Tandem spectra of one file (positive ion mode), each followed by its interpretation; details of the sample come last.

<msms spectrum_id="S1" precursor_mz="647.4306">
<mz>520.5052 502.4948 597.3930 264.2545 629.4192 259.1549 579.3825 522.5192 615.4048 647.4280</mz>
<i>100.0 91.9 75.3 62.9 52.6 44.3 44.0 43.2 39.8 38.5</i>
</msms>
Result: Precursor loses H2O to 629.4192. No formula scored well. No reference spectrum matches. Retention time: 442 s.

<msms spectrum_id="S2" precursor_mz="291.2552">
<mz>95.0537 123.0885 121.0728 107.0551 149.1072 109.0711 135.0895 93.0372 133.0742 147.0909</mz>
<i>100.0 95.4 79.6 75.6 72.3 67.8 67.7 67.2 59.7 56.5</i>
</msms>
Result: Small ions: 149.1072 C9H13N2+. No formula scored well. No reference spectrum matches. Retention time: 451 s.

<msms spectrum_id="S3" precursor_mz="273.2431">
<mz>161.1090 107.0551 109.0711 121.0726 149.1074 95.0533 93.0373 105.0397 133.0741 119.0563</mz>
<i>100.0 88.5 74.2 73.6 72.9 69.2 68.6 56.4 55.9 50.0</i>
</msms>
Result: No formula scored well. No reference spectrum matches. Retention time: 452 s.

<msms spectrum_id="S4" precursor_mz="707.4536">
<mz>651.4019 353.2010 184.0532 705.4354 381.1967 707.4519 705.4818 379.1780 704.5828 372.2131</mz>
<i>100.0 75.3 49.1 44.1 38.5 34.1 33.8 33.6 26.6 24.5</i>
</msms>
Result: No formula scored well. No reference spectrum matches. Retention time: 476 s.

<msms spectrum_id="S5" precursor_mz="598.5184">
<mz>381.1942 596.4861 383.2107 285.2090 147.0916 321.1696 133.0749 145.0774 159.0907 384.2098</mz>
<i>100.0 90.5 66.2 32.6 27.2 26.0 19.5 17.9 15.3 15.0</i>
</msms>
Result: Small ions: 147.0916 C9H11N2+. No formula scored well. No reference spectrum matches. Retention time: 484 s.

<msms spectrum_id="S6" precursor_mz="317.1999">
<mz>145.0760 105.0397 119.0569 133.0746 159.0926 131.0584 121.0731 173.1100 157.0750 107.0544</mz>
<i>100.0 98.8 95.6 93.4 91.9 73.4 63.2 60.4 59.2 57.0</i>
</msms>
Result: Small ions: 145.0760 C9H9N2+. No formula scored well. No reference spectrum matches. Retention time: 504 s.

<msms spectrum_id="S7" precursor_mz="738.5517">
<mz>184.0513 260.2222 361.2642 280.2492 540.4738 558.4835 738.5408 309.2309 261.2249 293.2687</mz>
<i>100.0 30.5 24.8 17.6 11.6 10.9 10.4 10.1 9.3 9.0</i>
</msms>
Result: Tentatively the lipid HexCer 36:4;O3 (C42H75NO9, [M+H]+). Confidence 0.53. Retention time: 548 s.
Assigned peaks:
  184.0513 C12H8O2+•
  260.2222 C14H30NO3+

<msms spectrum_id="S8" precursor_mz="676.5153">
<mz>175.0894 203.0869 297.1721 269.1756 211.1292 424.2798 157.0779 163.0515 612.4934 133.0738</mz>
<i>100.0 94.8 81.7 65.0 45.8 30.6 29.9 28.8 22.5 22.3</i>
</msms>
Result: No formula scored well. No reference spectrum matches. Retention time: 571 s.

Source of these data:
Source: Lobophytum sp.
Mass spectrometer: maXis
Material: soft coral extract
Data set: Soft Coral Lobophytum in Sabang Island 2020
MassIVE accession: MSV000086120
